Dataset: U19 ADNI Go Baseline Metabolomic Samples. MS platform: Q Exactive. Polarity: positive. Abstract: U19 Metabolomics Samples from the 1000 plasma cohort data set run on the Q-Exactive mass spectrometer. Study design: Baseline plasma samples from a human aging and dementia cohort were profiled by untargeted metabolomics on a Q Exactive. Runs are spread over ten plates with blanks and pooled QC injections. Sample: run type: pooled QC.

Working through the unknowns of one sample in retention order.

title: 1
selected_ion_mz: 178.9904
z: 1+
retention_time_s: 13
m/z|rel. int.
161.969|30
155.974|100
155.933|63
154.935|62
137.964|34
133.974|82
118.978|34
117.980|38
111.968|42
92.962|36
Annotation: Reads as inorganic or metal-containing ion.

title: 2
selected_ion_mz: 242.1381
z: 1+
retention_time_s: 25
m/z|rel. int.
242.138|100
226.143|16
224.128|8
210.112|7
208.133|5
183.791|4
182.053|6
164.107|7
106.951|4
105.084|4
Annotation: Tentative composition C12H20NO4+.

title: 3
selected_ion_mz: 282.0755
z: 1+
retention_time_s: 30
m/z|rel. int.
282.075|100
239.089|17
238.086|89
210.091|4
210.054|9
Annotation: Likely formula C16H11NO4 ([M+H]+, ion C16H12NO4+).
Annotated peaks: 282.075 = C16H12NO4+ (precursor); 238.086 = C15H12NO2+ (CO2 lost); 210.091 = C14H12NO+ (C2O3 lost); 210.054 = C13H8NO2+ (C3H4O2 lost)

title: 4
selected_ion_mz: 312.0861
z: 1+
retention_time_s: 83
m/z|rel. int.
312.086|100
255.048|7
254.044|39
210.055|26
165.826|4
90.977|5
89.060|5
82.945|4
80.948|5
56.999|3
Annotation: Tentative composition C17H14NO5+. A better scan would help confirm this.
Possible structures for C17H13NO5 [M+H]+ (probability): Cc1ccc2oc3nc4c(cc3c(=O)c2c1)C(=O)OC(C)(C)O4: 0.12; COc1c(OC)c2c3c(nccc3c1OC)-c1oc(=O)ccc1-2: 0.03; none of these: 0.85
Annotated peaks: 312.086 = C17H14NO5+ (precursor); 254.044 = C14H8NO4+ (C3H6O lost); 210.055 = C13H8NO2+

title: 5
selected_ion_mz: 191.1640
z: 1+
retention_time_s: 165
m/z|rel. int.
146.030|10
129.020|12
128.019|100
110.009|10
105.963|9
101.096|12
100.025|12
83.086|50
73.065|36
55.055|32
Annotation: Likely formula C10H22O3 ([M+H]+, ion C10H23O3+). Much of the strong signal is not assigned to this ion.

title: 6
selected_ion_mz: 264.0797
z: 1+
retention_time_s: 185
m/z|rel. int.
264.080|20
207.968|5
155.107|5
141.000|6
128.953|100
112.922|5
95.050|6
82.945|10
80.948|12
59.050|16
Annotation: By mass alone: 95.050 C6H7O+, 59.050 C3H7O+. Formula: undetermined. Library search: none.

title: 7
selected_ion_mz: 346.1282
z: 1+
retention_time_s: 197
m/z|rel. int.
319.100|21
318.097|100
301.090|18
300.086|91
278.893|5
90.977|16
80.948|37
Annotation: Likely formula C18H19NO6 ([M+H]+, ion C18H20NO6+). This ion alone may not settle the call.
Annotated peaks: 318.097 = C16H16NO6+ (C2H4 lost); 300.086 = C16H14NO5+ (C2H6O lost)

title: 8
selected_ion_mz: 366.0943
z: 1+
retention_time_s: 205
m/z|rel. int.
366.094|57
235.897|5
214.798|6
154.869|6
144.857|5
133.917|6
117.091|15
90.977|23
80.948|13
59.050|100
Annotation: Likely formula C18H17NO6 ([M+Na]+, ion C18H17NNaO6+). This ion alone may not settle the call.
Annotated peaks: 366.094 = C18H17NNaO6+ (precursor); 59.050 = C3H7O+

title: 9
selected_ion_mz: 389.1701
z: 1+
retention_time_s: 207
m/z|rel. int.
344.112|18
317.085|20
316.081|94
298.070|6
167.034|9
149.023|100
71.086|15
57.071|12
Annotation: Mass differences fit C2H7N to 344.112. By mass alone: 71.086 C5H11+. Tentative formulas, best first: C20H25N2O6+, score 0.42. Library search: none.

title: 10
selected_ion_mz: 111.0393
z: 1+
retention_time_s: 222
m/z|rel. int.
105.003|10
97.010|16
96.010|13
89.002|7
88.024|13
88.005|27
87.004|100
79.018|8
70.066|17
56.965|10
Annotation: Formula: undetermined. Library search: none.

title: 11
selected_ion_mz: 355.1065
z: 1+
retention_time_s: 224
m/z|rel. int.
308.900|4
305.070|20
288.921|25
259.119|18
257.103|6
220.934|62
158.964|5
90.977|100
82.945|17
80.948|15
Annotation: Ion formula C14H19N4O5S+; adduct and structure open. A better scan would help confirm this. Much of the strong signal is not assigned to this ion.

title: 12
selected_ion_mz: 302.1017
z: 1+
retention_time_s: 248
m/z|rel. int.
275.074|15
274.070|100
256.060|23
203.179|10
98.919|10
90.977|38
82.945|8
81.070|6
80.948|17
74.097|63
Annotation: Tentative composition C16H16NO5+.

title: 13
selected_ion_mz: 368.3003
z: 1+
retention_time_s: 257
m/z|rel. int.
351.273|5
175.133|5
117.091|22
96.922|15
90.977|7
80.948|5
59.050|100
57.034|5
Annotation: By mass alone: 117.091 C6H13O2+, 59.050 C3H7O+. Formula: undetermined. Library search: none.

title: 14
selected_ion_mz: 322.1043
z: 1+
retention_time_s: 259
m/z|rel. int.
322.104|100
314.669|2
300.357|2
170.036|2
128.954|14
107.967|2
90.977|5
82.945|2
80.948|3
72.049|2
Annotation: Ion formula C17H17NNaO4+; adduct and structure open. This ion alone may not settle the call.

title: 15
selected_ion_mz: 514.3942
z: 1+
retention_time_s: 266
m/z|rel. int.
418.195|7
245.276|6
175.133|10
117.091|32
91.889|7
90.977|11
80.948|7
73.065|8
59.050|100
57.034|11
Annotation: By mass alone: 117.091 C6H13O2+, 73.065 C4H9O+, 59.050 C3H7O+. Formula: undetermined. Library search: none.

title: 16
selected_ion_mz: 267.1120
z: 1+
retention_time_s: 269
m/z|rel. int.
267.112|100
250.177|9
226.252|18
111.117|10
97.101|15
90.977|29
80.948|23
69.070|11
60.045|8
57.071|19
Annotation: By mass alone: 111.117 C8H15+, 97.101 C7H13+, 69.070 C5H9+, 60.045 C2H6NO+, 57.071 C4H9+. Formula: undetermined. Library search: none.

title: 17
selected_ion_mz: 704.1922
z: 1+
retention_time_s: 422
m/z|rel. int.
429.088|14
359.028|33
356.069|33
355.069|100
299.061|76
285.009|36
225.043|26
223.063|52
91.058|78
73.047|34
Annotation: Reads as siloxane background ion.

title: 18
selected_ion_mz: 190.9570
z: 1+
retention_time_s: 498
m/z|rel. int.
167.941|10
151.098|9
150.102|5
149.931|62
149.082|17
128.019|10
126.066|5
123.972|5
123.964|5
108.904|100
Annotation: Formula: undetermined. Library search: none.
